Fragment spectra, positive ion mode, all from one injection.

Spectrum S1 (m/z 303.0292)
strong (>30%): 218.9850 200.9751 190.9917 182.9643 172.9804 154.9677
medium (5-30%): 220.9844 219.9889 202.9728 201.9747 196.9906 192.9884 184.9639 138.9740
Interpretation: Likely inorganic or metal-containing ion. Confidence 0.80. Elutes at 0.2 min.

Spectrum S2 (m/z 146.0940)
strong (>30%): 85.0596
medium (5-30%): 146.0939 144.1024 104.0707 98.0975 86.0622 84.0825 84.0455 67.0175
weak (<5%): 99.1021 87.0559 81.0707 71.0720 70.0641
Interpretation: Ion C5H12N3O2+, likely [M+H]+ of C5H11N3O2; structure open. Some main peaks are unassigned, so the spectrum may be mixed. Elutes at 0.3 min.

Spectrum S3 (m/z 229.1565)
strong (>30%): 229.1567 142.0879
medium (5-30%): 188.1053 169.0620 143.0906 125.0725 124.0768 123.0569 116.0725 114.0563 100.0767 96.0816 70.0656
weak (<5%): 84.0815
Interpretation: Tentatively Tmap, CC(C(=O)N1CCCC1C(=O)[O-])[N+](C)(C)C (C11H21N2O3, [M]+). Confidence 0.65. Elutes at 0.3 min.
Peak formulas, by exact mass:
- 70.0656 C4H8N+
- 84.0815 C5H10N+
- 96.0816 C6H10N+
- 100.0767 C5H10NO+
- 114.0563 C5H8NO2+
- 116.0725 C5H10NO2+
- 123.0569 C6H7N2O+
- 124.0768 C7H10NO+
- 125.0725 C6H9N2O+
- 142.0879 C7H12NO2+ (C4H9NO lost)
- 229.1567 C11H21N2O3+ (precursor)
Structure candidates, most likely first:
- 0.65 Tmap, CC(C(=O)N1CCCC1C(=O)[O-])[N+](C)(C)C as [M]+
- 0.03 C[N+](C)(C)CCC(=O)N1CCCC1C(=O)O as [M]+ (in silico)
- 0.32 not listed

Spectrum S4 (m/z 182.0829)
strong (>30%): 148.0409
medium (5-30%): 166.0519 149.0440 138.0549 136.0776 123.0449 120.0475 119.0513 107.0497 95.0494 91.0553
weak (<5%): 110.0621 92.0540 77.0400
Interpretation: [M+H]+ of C9H11NO3, probably Tyrosine, NC(Cc1ccc(O)cc1)C(=O)O. Class: Carboxylic acids and derivatives. Confidence 0.73. Elutes at 0.4 min.
Peak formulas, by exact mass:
- 91.0553 C7H7+ benzyl/tropylium
- 95.0494 C6H7O+ (*c1ccc(O)cc1)
- 107.0497 C7H7O+ hydroxybenzyl
- 119.0513 C8H7O+ (CH5NO2 lost)
- 123.0449 C7H7O2+ (C2H5NO lost)
- 136.0776 C8H10NO+ tyrosine immonium
- 138.0549 C7H8NO2+ (C2H4O lost)
- 148.0409 C8H6NO2+ (CH6O lost)
- 166.0519 C8H8NO3+ (CH4 lost)
Structure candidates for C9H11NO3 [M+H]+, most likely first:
- 0.73 Tyrosine, NC(Cc1ccc(O)cc1)C(=O)O
- 0.27 not listed

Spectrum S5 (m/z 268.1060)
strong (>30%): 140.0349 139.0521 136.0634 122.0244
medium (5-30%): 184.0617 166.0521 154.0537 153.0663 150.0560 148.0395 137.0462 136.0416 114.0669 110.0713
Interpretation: Tentatively Adenosine, Nc1ncnc2c1ncn2C1OC(CO)C(O)C1O or a related isomer (C10H13N5O4, [M+H]+). Confidence 0.58. Elutes at 0.4 min.
Peak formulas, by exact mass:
- 110.0713 C5H8N3+
- 114.0669 C4H8N3O+
- 122.0244 C6H4NO2+
- 136.0416 C7H6NO2+
- 136.0634 C5H6N5+
- 137.0462 C5H5N4O+
- 139.0521 C6H7N2O2+
- 140.0349 C6H6NO3+
- 148.0395 C8H6NO2+
- 150.0560 C8H8NO2+
- 153.0663 C7H9N2O2+
- 166.0521 C8H8NO3+
Structure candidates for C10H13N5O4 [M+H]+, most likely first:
- 0.23 Adenosine, Nc1ncnc2c1ncn2C1OC(CO)C(O)C1O
- 0.77 not listed

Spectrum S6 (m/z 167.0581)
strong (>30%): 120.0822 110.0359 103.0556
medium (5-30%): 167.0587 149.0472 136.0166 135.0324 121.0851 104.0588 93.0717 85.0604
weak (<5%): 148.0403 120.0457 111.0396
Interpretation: Composition C6H7N4O2+; not identified further. Some main peaks are unassigned, so the spectrum may be mixed. Elutes at 0.5 min.

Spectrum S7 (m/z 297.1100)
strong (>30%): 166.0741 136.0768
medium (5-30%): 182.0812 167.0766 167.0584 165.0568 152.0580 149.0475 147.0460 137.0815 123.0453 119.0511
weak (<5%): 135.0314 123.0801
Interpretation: Tentative composition C13H17N2O6+. Confidence 0.58. Elutes at 0.5 min.
Peak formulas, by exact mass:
- 119.0511 C8H7O+
- 123.0453 C7H7O2+
- 123.0801 C8H11O+
- 136.0768 C8H10NO+
- 147.0460 C9H7O2+
- 152.0580 C4H10NO5+
- 165.0568 C9H9O3+
- 182.0812 C9H12NO3+
Structure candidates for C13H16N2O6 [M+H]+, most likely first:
- 0.21 NC(CC(=O)NC(Cc1ccc(O)cc1)C(=O)O)C(=O)O
- 0.16 Aspartyltyrosine, NC(CC(=O)O)C(=O)NC(Cc1ccc(O)cc1)C(=O)O
- 0.63 not listed

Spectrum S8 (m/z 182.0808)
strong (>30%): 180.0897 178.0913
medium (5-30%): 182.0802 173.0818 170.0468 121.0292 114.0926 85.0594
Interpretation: Tentative composition C9H12NO3+. This scan alone may not settle the call. Some main peaks are unassigned, so the spectrum may be mixed. Elutes at 0.6 min.

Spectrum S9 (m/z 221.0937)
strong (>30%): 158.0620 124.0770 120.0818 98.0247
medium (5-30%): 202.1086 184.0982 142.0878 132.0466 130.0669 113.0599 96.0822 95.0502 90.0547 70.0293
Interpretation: Ion C11H13N2O3+, likely [M+H]+ of C11H12N2O3; structure open. This scan alone may not settle the call. Confidence 0.88. Elutes at 0.7 min.
Peak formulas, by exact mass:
- 70.0293 C3H4NO+
- 90.0547 C3H8NO2+
- 95.0502 C6H7O+
- 96.0822 C6H10N+
- 98.0247 C4H4NO2+
- 113.0599 C6H9O2+
- 120.0818 C8H10N+
- 124.0770 C7H10NO+ (C4H3NO2 lost)
- 130.0669 C9H8N+ (C2H5NO3 lost)
- 132.0466 C8H6NO+ (C3H7NO2 lost)
- 158.0620 C10H8NO+ (CH5NO2 lost)
Structure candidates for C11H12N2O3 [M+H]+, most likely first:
- 0.31 Oxindolylalanine, NC(CC1C(=O)Nc2ccccc21)C(=O)O
- 0.04 2-amino-3-(3-hydroxyindol-3-yl)propanoic acid, NC(CC1(O)C=Nc2ccccc21)C(=O)O
- 0.03 2-(3-amino-2-oxo-3,4-dihydro-1H-quinolin-4-yl)acetic acid, NC1C(=O)Nc2ccccc2C1CC(=O)O
- 0.62 not listed

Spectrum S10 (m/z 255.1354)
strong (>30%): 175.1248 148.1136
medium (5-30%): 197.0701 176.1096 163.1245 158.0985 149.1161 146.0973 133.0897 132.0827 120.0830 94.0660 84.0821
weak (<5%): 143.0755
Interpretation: Ion C12H19N2O4+, likely [M+H]+ of C12H18N2O4; structure open. Confidence 0.89. Elutes at 0.8 min.
Peak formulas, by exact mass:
- 84.0821 C5H10N+
- 94.0660 C6H8N+
- 120.0830 C8H10N+
- 132.0827 C9H10N+
- 146.0973 C10H12N+
- 148.1136 C10H14N+
- 158.0985 C11H12N+ (CH7NO4 lost)
- 163.1245 C10H15N2+ (C2H4O4 lost)
- 175.1248 C11H15N2+ (CH4O4 lost)
- 176.1096 C11H14NO+ (CH5NO3 lost)
Structure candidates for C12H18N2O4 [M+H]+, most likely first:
- 0.30 pyrraline, NC(CCCCn1c(C=O)ccc1CO)C(=O)O
- 0.70 not listed

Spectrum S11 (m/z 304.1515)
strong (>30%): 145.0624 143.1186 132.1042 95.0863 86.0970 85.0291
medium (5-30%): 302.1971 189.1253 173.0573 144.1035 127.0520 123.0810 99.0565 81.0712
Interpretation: Ion C12H22N3O6+, likely [M+H]+ of C12H21N3O6; structure open. Confidence 0.70. Elutes at 0.9 min.
Peak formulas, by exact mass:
- 81.0712 C6H9+
- 85.0291 C4H5O2+
- 86.0970 C5H12N+
- 95.0863 C7H11+
- 99.0565 C4H7N2O+
- 123.0810 C8H11O+
- 127.0520 C5H7N2O2+
- 132.1042 C6H14NO2+
- 143.1186 C7H15N2O+
- 144.1035 C7H14NO2+
- 145.0624 C5H9N2O3+
- 173.0573 C6H9N2O4+
- 189.1253 C8H17N2O3+

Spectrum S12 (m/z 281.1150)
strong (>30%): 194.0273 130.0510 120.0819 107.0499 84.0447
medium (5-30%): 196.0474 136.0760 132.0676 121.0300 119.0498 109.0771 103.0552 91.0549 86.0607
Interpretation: Ion C13H17N2O5+, likely [M+H]+ of C13H16N2O5; structure open. Class: Carboxylic acids and derivatives. Confidence 0.83. Elutes at 0.9 min.
Peak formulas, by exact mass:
- 84.0447 C4H6NO+
- 86.0607 C4H8NO+
- 91.0549 C7H7+
- 103.0552 C8H7+
- 107.0499 C7H7O+
- 109.0771 C6H9N2+
- 119.0498 C8H7O+
- 120.0819 C8H10N+
- 121.0300 C7H5O2+
- 130.0510 C5H8NO3+
- 132.0676 C5H10NO3+
- 136.0760 C8H10NO+
Structure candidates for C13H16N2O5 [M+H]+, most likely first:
- 0.11 3-hydroxyphenylacetoylglutamine, NC(=O)CCC(NC(=O)Cc1cccc(O)c1)C(=O)O
- 0.04 NC(=O)CCC(NC(=O)Cc1ccc(O)cc1)C(=O)O (in silico)
- 0.85 not listed

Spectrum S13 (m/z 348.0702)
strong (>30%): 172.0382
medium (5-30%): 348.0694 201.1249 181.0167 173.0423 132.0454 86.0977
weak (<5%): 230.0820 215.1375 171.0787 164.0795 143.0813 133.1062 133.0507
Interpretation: Ion C14H15NNaO8+, likely [M+Na]+ of C14H15NO8; structure open. Confidence 0.83. Elutes at 1.0 min.
Peak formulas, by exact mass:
- 132.0454 C8H6NO+
- 172.0382 C8H7NNaO2+
- 348.0694 C14H15NNaO8+ (precursor)
Structure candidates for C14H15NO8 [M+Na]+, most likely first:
- 0.08 Dihyroxy-1H-indole glucuronide I, O=C(O)C1OC(Oc2cc3[nH]ccc3cc2O)C(O)C(O)C1O
- 0.05 O=C1Nc2ccccc2C1OC1OC(C(=O)O)C(O)C(O)C1O (in silico)
- 0.87 not listed

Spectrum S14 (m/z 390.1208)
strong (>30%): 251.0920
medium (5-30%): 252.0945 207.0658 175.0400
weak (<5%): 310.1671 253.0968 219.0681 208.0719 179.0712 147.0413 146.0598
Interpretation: Ion C16H24NO8S+, likely [M]+ of C16H24NO8S; structure open. Class: Cinnamic acids and derivatives. Confidence 0.83. Elutes at 1.5 min.
Peak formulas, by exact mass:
- 175.0400 C10H7O3+
- 207.0658 C11H11O4+
- 251.0920 C13H15O5+
Structure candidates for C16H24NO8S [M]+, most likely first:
- 0.15 COc1cc(C=CC(=O)OCC[N+](C)(C)C)cc(OC)c1OS(=O)(=O)O (in silico)
- 0.85 not listed

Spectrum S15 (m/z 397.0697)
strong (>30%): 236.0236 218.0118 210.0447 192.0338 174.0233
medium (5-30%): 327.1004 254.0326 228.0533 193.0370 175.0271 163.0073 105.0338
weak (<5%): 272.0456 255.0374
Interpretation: Ranked ion formulas (unconfirmed): C16H17N2O8S+ (100% of fragment height). Elutes at 1.6 min.

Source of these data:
Organism: Homo sapiens
Acquired on: maXis
This injection: clinical group: pregnant; method: C18 RP-UHPLC, positive, Bruker maXis Impact; material: urine; treatment: before probiotic supplement
Title: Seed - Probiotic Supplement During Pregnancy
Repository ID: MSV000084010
